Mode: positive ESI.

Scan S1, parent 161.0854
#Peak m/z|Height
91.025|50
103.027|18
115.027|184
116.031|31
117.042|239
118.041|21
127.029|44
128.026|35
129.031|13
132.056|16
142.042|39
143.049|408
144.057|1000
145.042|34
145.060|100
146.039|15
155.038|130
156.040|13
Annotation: Likely calcium adduct ion: CaC6H17O2+. It comes off at 1.2 min.

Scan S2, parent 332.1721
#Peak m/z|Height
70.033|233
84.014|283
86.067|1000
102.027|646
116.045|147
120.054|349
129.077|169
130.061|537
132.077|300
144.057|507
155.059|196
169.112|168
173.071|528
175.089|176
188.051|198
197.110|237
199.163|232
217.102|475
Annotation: No formula scored well. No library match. It comes off at 1.2 min.

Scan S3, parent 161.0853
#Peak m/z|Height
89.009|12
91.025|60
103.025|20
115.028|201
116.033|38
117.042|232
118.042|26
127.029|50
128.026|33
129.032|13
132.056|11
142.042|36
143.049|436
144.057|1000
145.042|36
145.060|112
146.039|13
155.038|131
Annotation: Likely calcium adduct ion: CaC6H17O2+. It comes off at 1.2 min.

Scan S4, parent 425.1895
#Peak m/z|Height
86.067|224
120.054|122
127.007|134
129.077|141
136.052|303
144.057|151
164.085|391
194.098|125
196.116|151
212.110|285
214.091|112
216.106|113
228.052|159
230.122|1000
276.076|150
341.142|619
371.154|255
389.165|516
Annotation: No formula scored well. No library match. It comes off at 1.2 min.

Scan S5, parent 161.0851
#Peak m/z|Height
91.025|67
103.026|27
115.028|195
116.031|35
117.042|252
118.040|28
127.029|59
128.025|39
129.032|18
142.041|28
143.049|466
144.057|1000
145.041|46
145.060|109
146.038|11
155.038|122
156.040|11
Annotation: Likely calcium adduct ion: CaC6H17O2+. It comes off at 1.3 min.

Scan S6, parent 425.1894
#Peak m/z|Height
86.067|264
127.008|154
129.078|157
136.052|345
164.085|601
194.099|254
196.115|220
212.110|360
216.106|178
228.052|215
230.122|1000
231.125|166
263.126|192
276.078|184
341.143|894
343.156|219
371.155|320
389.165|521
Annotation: Precursor loses 3 H2O to 371.155. No formula scored well. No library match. It comes off at 1.3 min.

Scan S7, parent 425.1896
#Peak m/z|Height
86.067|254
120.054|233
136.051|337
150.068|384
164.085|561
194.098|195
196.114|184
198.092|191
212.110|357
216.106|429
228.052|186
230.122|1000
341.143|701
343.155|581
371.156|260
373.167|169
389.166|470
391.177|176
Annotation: Precursor loses 3 H2O to 371.156. No formula scored well. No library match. It comes off at 1.3 min.

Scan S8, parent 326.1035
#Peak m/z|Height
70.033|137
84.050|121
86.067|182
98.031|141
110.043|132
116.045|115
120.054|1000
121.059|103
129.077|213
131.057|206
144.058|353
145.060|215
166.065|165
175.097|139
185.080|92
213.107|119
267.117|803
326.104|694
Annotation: No formula scored well. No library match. It comes off at 1.4 min.

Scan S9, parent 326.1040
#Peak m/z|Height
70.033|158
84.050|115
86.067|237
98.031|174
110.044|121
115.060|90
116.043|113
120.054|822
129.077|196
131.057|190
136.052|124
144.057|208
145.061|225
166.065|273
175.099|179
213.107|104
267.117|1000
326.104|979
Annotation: No formula scored well. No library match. It comes off at 1.4 min.

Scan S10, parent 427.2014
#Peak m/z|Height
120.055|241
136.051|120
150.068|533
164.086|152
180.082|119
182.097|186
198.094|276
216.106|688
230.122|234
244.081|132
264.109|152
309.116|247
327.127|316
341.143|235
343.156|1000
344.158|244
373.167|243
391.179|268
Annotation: Precursor loses 2 H2O to 391.179. Small ions: 120.055 C6H6N3+. No formula scored well. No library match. It comes off at 1.4 min.

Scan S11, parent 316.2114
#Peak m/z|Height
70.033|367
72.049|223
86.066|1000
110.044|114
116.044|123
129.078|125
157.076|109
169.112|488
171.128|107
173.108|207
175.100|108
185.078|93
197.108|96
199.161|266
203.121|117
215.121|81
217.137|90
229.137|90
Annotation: No formula scored well. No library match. It comes off at 1.5 min.

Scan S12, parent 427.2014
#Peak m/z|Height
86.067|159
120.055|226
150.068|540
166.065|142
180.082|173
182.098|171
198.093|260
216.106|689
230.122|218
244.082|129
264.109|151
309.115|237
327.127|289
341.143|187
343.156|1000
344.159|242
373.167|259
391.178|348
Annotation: Precursor loses 2 H2O to 391.178, 3 H2O to 373.167. No formula scored well. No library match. It comes off at 1.5 min.

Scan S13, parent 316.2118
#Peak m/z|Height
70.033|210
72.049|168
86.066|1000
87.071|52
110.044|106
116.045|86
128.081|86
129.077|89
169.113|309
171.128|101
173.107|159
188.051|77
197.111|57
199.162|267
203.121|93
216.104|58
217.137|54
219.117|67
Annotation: Small ions: 173.107 C11H13N2+, 128.081 C5H10N3O+. No formula scored well. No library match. It comes off at 1.5 min.

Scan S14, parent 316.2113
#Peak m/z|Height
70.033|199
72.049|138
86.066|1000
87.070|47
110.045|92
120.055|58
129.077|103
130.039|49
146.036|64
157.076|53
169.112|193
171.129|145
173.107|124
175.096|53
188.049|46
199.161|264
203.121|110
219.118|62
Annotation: Small ions: 173.107 C11H13N2+, 157.076 C10H9N2+, 120.055 C6H6N3+. No formula scored well. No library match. It comes off at 1.5 min.

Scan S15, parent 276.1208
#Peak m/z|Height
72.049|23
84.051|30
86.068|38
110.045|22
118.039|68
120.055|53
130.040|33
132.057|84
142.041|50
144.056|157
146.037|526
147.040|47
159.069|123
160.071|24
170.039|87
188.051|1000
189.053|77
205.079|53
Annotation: Small ions: 120.055 C6H6N3+, 118.039 C6H4N3+. No formula scored well. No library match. It comes off at 1.6 min.

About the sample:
Source: Connopus acervatus
Acquired on: impact HD
Study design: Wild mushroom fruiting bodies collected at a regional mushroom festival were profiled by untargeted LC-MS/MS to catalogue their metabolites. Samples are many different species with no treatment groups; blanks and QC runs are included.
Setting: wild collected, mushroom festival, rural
Material: mushroom fruiting body tissue
Extract: methanol
Project: Mount Pisgah Mushrooms 2019 Samples
